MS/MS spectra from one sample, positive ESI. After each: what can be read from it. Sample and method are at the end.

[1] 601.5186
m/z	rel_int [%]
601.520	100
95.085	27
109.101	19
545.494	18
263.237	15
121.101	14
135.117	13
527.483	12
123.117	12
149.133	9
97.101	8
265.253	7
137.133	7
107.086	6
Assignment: Ion formula probably C39H69O4+. It comes off at 22.4 min.
Peak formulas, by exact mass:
- 601.520 precursor
- 545.494 C36H65O3+ loss of C3H4O
- 527.483 C36H63O2+ loss of C3H6O2
- 265.253 C18H33O+
- 263.237 C18H31O+
- 149.133 C11H17+
- 137.133 C10H17+
- 135.117 C10H15+
- 123.117 C9H15+
- 121.101 C9H13+
- 109.101 C8H13+
- 107.086 C8H11+
- 97.101 C7H13+
- 95.085 C7H11+

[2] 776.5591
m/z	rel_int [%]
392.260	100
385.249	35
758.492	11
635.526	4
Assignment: Probably PE 40:5, C45H80NO8P, as [M+H-H2O]+. It comes off at 21.5 min.
Peak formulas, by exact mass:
- 392.260 C26H34NO2+
- 385.249 C21H38O4P+

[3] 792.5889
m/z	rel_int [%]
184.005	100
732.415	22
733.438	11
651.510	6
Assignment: Ion formula probably C46H83NO7P+. Much of the strong signal is not assigned to this ion. It comes off at 19.5 min.

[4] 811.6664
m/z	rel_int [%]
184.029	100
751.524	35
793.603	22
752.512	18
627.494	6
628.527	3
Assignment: Probably SM 42:3;O2, C47H91N2O6P, as [M+H]+. A better scan would help confirm this. It comes off at 22.1 min.
Peak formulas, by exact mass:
- 184.029 C8H9O3P+•

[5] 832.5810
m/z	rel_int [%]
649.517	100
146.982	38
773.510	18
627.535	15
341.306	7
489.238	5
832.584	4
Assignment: A weak lead: PC 38:4, C46H84NO8P, [M+Na]+. It comes off at 20.7 min.
Peak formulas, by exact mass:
- 832.584 precursor
- 773.510 C43H75NaO8P+ loss of C3H9N
- 627.535 C41H71O4+
- 489.238 C25H39NaO6P+
- 341.306 C21H41O3+
- 146.982 C2H5NaO4P+

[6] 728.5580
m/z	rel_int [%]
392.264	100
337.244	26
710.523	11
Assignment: Ion formula probably C41H79NO7P+. A better scan would help confirm this. It comes off at 22.2 min.

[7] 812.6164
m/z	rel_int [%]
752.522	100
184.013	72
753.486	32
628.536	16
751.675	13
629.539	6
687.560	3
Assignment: Composition C46H87NO8P+; not identified further. A better scan would help confirm this. Much of the strong signal is not assigned to this ion. It comes off at 22.0 min.

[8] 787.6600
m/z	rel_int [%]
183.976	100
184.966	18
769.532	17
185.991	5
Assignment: Ion formula probably C45H90N2O6P+. What was isolated is the M+2 isotope of that ion. It comes off at 22.4 min.

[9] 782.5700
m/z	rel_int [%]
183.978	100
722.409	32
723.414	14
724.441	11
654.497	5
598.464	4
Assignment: Ion formula probably C44H81NO8P+. It comes off at 20.0 min.

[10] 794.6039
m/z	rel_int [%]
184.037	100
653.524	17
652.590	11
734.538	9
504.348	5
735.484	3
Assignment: C46H85NO7P+; most likely C46H84NO7P as [M+H]+. No structure assigned. A better scan would help confirm this. It comes off at 20.4 min.
Peak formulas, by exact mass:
- 184.037 C4H11NO5P+

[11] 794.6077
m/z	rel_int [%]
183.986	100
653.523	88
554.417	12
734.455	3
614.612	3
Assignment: Ion formula probably C46H85NO7P+. A better scan would help confirm this. It comes off at 21.1 min.

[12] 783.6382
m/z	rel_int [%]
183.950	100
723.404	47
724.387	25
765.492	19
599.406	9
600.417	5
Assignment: Composition C45H88N2O6P+; not identified further. A better scan would help confirm this. Much of the strong signal is not assigned to this ion. It comes off at 20.7 min.

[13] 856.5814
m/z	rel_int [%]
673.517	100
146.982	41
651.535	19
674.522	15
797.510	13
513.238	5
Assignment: A weak lead: PC 40:6, C48H84NO8P, [M+Na]+. It comes off at 20.1 min.
Peak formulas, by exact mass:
- 797.510 C45H75NaO8P+ loss of C3H9N
- 513.238 C27H39NaO6P+
- 146.982 C2H5NaO4P+

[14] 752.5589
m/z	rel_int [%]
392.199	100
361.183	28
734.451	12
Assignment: Ion formula probably C43H79NO7P+. Another ion of the same compound would help confirm this. It comes off at 21.9 min.
Peak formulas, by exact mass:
- 392.199 C21H31NO4P+

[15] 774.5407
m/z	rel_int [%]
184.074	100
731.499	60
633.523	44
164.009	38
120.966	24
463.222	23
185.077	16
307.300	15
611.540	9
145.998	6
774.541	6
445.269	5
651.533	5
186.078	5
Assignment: Ion formula probably C43H78NNaO7P+. Class: Glycerophospholipids. A better scan would help confirm this. It comes off at 21.9 min.
Peak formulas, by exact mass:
- 774.541 precursor
- 731.499 C41H73NaO7P+ loss of C2H5N
- 611.540 C41H71O3+
- 463.222 C23H37NaO6P+
- 445.269 C21H43NaO6P+
- 307.300 C21H39O+
- 164.009 C2H8NNaO4P+
- 145.998 C2H6NNaO3P+

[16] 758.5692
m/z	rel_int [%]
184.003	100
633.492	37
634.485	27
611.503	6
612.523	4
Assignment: A weak lead: PC 34:2, C42H80NO8P, [M+H]+. A better scan would help confirm this. It comes off at 20.1 min.

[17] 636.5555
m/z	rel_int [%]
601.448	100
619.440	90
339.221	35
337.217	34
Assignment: Ion formula probably C39H74NO5+. A better scan would help confirm this. Much of the strong signal is not assigned to this ion. It comes off at 22.3 min.

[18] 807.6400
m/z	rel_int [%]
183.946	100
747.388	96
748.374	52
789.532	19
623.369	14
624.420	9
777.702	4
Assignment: Ion formula probably C47H88N2O6P+. A better scan would help confirm this. Much of the strong signal is not assigned to this ion. It comes off at 19.9 min.

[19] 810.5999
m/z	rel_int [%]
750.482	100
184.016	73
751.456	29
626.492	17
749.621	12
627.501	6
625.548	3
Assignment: Ion formula probably C46H85NO8P+. Much of the strong signal is not assigned to this ion. It comes off at 21.0 min.

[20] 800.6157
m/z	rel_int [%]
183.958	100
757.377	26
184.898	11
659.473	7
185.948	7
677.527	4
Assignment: Composition C45H87NO8P+; not identified further. A better scan would help confirm this. Much of the strong signal is not assigned to this ion. It comes off at 21.8 min.

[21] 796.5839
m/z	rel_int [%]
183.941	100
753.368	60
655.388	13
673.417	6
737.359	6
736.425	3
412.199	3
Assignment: Composition C45H83NO8P+; not identified further. Class: Glycerophospholipids. A better scan would help confirm this. It comes off at 19.8 min.

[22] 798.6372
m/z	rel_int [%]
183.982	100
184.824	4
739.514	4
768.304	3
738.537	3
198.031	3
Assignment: Composition C46H89NO7P+; not identified further. A better scan would help confirm this. Much of the strong signal is not assigned to this ion. It comes off at 22.4 min.

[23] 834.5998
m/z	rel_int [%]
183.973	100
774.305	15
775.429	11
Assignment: Ion formula probably C48H85NO8P+. Much of the strong signal is not assigned to this ion. It comes off at 20.5 min.

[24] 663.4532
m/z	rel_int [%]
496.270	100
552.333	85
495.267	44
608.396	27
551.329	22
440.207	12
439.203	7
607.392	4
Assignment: Likely Tris(2,4-di-tert-butylphenyl)phosphate, CC(C)(C)c1ccc(OP(=O)(Oc2ccc(C(C)(C)C)cc2C(C)(C)C)Oc2ccc(C(C)(C)C)cc2C(C)(C)C)c(C(C)(C)C)c1 (C42H63O4P, [M+H]+). It comes off at 20.9 min.

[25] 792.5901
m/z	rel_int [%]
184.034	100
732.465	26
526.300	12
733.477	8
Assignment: Ion formula probably C46H83NO7P+. Much of the strong signal is not assigned to this ion. It comes off at 19.9 min.

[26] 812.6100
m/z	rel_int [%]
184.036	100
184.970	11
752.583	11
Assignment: Ion formula probably C44H88NNaO8P+. A better scan would help confirm this. It comes off at 21.0 min.

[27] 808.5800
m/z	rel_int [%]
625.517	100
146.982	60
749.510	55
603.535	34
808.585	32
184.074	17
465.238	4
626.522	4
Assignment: Composition C44H84NNaO8P+; not identified further. Class: Glycerophospholipids. It comes off at 21.1 min.
Peak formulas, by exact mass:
- 808.585 precursor
- 749.510 C41H75NaO8P+ loss of C3H9N
- 603.535 C39H71O4+
- 465.238 C23H39NaO6P+
- 146.982 C2H5NaO4P+

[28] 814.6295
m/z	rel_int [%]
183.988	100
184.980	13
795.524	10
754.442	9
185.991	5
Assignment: Ion formula probably C46H89NO8P+. A better scan would help confirm this. It comes off at 22.1 min.

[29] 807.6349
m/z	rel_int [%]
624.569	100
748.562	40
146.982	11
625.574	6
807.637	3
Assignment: A weak lead: SM 40:2;O2, C45H89N2O6P, [M+Na]+. It comes off at 22.3 min.
Peak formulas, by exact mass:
- 807.637 precursor
- 748.562 C42H80NNaO6P+ loss of C3H9N
- 624.569 C40H75NNaO2+
- 146.982 C2H5NaO4P+

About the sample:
Source: Homo sapiens
Instrument: LTQ Velos ETD
Clinical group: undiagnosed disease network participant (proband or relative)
Method: LC-MS/MS lipidomics positive mode
Material: blood plasma
Study: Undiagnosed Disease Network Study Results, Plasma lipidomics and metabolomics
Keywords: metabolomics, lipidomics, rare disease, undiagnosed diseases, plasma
